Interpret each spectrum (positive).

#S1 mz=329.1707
52.9523:6
86.0966:100 C5H12N+
98.0602:8 C5H8NO+
100.0389:7 C4H6NO2+
108.0413:7
116.0708:12 C5H10NO2+
168.1035:11
186.1129:39 C9H16NO3+ (C6H9NO3 lost)
188.1182:9
264.8763:10
329.1695:10 C15H25N2O6+ precursor
Interpretation: Best ion formula, uncertain: C15H25N2O6+. (p = 0.71). Eluted at 92 s.
Candidates for C15H24N2O6 [M+H]+, with the chance of each: CCC(C)C(NC(=O)CCC(=O)O)C(=O)N1CCCC1C(=O)O (in silico) (11%); something else (89%)

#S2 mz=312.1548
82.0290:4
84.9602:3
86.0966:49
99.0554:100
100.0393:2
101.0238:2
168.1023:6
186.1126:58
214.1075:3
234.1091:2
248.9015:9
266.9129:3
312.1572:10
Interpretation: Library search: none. Formula candidates: C14H22N3O5+ (82% of fragment height). If right, neutral C14H21N3O5, [M+H]+. Under C14H22N3O5+: fragments: 186.1126 C9H16NO3+, 168.1023 C9H14NO2+, 99.0554 C4H7N2O+, 86.0966 C5H12N+, 82.0290 C4H4NO+. Eluted at 99 s.

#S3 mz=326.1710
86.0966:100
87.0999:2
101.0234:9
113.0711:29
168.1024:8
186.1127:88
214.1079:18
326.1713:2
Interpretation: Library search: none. Formula candidates: C15H24N3O5+ (85% of fragment height). If right, neutral C15H23N3O5, [M+H]+. Under C15H24N3O5+: main product ions: 214.1079 C10H16NO4+, 186.1127 C9H16NO3+, 168.1024 C9H14NO2+, 113.0711 C5H9N2O+, 101.0234 C4H5O3+, 86.0966 C5H12N+. Eluted at 120 s.

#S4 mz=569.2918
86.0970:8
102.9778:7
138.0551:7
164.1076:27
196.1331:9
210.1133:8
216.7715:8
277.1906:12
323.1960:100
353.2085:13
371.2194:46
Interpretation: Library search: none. No formula scored well. Low-mass fragments fit 164.1076 C10H14NO+, 138.0551 C7H8NO2+, 86.0970 C5H12N+. Eluted at 122 s.

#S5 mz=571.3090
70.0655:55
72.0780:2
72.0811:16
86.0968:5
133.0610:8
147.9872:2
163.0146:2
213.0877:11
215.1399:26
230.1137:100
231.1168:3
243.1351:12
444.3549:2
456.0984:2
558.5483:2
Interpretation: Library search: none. No formula scored well. Low-mass fragments fit 72.0811 C4H10N+, 70.0655 C4H8N+. Eluted at 129 s.

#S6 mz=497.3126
58.0655:6 C3H8N+
98.0965:12 C6H12N+
112.1122:57 C7H14N+
128.9885:8
129.1388:36 C7H17N2+
147.0445:15 C9H7O2+
155.1180:11 C8H15N2O+
167.9195:7
204.1018:16 C12H14NO2+
359.0049:8
362.2448:16 C20H32N3O3+ (C8H9NO lost)
377.2540:28 C20H33N4O3+ (C8H8O lost)
471.0539:8
497.3125:100 C28H41N4O4+ precursor
Interpretation: C28H41N4O4+; most likely C28H40N4O4 as [M+H]+. No structure assigned. (p = 0.88). Eluted at 131 s.
Candidates for C28H40N4O4 [M+H]+, with the chance of each: O=C1CC(c2ccc(O)cc2)NCCCNCCCCN(C(=O)CCc2ccc(O)cc2)CCCN1 (in silico) (20%); something else (80%)

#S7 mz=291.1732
84.0810:42 C5H10N+
119.9597:2
132.0843:100 C6H14NS+ (C7H13NO3 lost)
291.1740:15 C13H27N2O3S+ precursor
Interpretation: C13H27N2O3S+; most likely C13H26N2O3S as [M+H]+. No structure assigned. Class: Carboxylic acids and derivatives. A better scan would help confirm this. (p = 0.84). Eluted at 133 s.

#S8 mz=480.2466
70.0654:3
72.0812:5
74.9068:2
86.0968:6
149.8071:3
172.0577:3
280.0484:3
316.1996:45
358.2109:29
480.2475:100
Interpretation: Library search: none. No formula scored well. Low-mass fragments fit 86.0968 C5H12N+, 72.0812 C4H10N+, 70.0654 C4H8N+. Eluted at 141 s.

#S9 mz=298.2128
110.0713:30 C5H8N3+ (C10H20O3 lost)
111.1244:3
112.0875:3
123.0442:100 C7H7O2+ (C8H21N3O lost)
137.0602:16 C8H9O2+ (C7H19N3O lost)
143.1763:3
149.0598:25 C9H9O2+ (C6H19N3O lost)
156.0778:5 C6H10N3O2+ (C9H18O lost)
163.0763:13 C10H11O2+ (C5H17N3O lost)
175.0756:51
211.9257:3
235.8732:4
237.8950:3
252.2080:16 C14H26N3O+ (CH2O2 lost)
298.2130:48 C15H28N3O3+ precursor
Interpretation: Composition C15H28N3O3+; not identified further. Class: Carboxylic acids and derivatives. A better scan would help confirm this. (p = 0.94). Eluted at 150 s.

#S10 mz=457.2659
70.0655:11 C4H8N+
72.0811:59 C4H10N+
86.0966:16 C5H12N+
102.0551:3
116.0707:43 C5H10NO2+
129.0664:5 C5H9N2O2+
138.9956:3
172.1454:3
197.1282:17 C10H17N2O2+
215.1393:100 C10H19N2O3+
216.1434:3
222.7470:3
225.1228:5 C11H17N2O3+
243.1341:41 C11H19N2O4+
262.1710:3
342.2022:4
Interpretation: C21H37N4O7+; most likely C21H36N4O7 as [M+H]+. No structure assigned. Class: Carboxylic acids and derivatives. (p = 0.90). Eluted at 153 s.
Candidates for C21H36N4O7 [M+H]+, with the chance of each: CCC(C)C(NC(=O)C(N)CCC(=O)O)C(=O)NC(C(=O)N1CCCC1C(=O)O)C(C)C (in silico) (8%); CC(C)CC(NC(=O)C(N)CCC(=O)O)C(=O)NC(C(=O)N1CCCC1C(=O)O)C(C)C (in silico) (6%); something else (86%)

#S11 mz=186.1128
70.0657:3
71.0499:4
72.0814:4 C4H10N+ (C5H6O3 lost)
83.0862:16 C6H11+ (C3H5NO3 lost)
84.9599:38
86.0972:24 C5H12N+ (C4H4O3 lost)
88.0222:23
107.0866:4
126.0915:100 C7H12NO+ (C2H4O2 lost)
127.0965:4
186.1122:28 C9H16NO3+ precursor
Interpretation: C9H16NO3+; most likely C9H15NO3 as [M+H]+. No structure assigned. (p = 0.86). Eluted at 161 s.

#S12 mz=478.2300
76.0253:4
89.0598:100 C4H9O2+
90.0633:30
133.0860:52 C6H13O3+
134.0898:11
177.1122:9 C8H17O4+
212.0980:5
316.2006:37
460.2837:5
478.2318:17 C21H36NO11+ precursor
Interpretation: [M+NH4]+ of C21H32O11; a weak lead is CC(CCc1ccc(O)cc1)OC1OC(COC2OCC(O)(CO)C2O)C(O)C(O)C1O or something close to it. (p = 0.66). Eluted at 164 s.
Candidates for C21H32O11 [M+NH4]+, with the chance of each: CC(CCc1ccc(O)cc1)OC1OC(COC2OCC(O)(CO)C2O)C(O)C(O)C1O (20%); something else (80%)

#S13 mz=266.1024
84.9606:4
100.0758:25 C5H10NO+ (C8H6O4 lost)
101.0238:18 C4H5O3+ (*C(=O)CCC(=O)O)
107.0494:32 C7H7O+ (C6H9NO4 lost)
120.0810:100 C8H10N+ phenylalanine immonium
121.0843:4
161.8505:3
166.0868:26 C9H12NO2+ (*NC(Cc1ccccc1)C(=O)O)
202.0863:35 C12H12NO2+ (CH2O2 + H2O lost)
213.9945:3
240.9337:3
Interpretation: [M+H]+ of C13H15NO5, probably N-succinyl-phenylalanine, O=C(O)CCC(=O)NC(Cc1ccccc1)C(=O)O. Class: Carboxylic acids and derivatives. (p = 0.73). Eluted at 166 s.
Candidates for C13H15NO5 [M+H]+, with the chance of each: N-succinyl-phenylalanine, O=C(O)CCC(=O)NC(Cc1ccccc1)C(=O)O (73%); something else (27%)

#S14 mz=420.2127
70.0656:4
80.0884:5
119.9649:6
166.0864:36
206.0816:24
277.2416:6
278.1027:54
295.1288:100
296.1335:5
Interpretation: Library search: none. Formula candidates: C21H30N3O6+ (76% of fragment height). Eluted at 183 s.

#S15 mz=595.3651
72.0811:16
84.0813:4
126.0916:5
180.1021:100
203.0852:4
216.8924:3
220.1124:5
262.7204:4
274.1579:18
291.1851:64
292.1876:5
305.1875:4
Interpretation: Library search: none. No formula scored well. Low-mass fragments fit 126.0916 C7H12NO+, 72.0811 C4H10N+. Eluted at 186 s.

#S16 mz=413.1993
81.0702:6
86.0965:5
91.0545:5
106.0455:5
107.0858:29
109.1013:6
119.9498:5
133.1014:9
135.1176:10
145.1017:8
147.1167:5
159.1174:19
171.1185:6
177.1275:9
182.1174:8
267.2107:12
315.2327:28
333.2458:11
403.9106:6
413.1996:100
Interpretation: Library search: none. No formula scored well. Low-mass fragments fit 159.1174 C12H15+, 147.1167 C11H15+, 145.1017 C11H13+, 135.1176 C10H15+, 133.1014 C10H13+, 109.1013 C8H13+, 107.0858 C8H11+, 91.0545 C7H7+, 86.0965 C5H12N+, 81.0702 C6H9+. Eluted at 193 s.

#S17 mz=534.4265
58.0656:2 C3H8N+
72.0811:12 C4H10N+
84.0809:1 C5H10N+
95.0851:1 C7H11+
112.0759:2 C6H10NO+
112.1122:10 C7H14N+
126.0917:6 C7H12NO+
129.1388:2 C7H17N2+
133.1015:1 C10H13+
158.0859:1
294.6902:1
309.9745:1
446.3263:9 C27H44NO4+ (C4H12N2 lost)
460.3417:6 C28H46NO4+ (C3H10N2 lost)
517.3969:9
518.4049:2
534.4265:100 C31H56N3O4+ precursor
Interpretation: Best ion formula, uncertain: C31H56N3O4+. (p = 0.75). Eluted at 206 s.

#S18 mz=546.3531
92.9327:5
110.0714:100 C5H8N3+
147.8949:6
156.0770:89 C6H10N3O2+
159.9867:6
169.0689:6
282.7116:7
546.3561:47 C30H48N3O6+ precursor
Interpretation: Best ion formula, uncertain: C30H48N3O6+. (p = 0.72). Eluted at 213 s.

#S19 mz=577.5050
91.9148:10
112.1123:50 C7H14N+
129.1387:100 C7H17N2+
225.8190:8
577.5069:38 C34H65N4O3+ precursor
Interpretation: Best ion formula, uncertain: C34H65N4O3+. Class: Steroids and steroid derivatives. (p = 0.81). Eluted at 235 s.

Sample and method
Organism: Rattus norvegicus
Acquired on: Q Exactive
Preparation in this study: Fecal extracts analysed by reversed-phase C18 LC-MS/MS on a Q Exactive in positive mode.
Setting: normal light-dark cycle
Treatment: prebiotic diet
Material: feces
Study: ONR Primary - Rat - fecal
Accession: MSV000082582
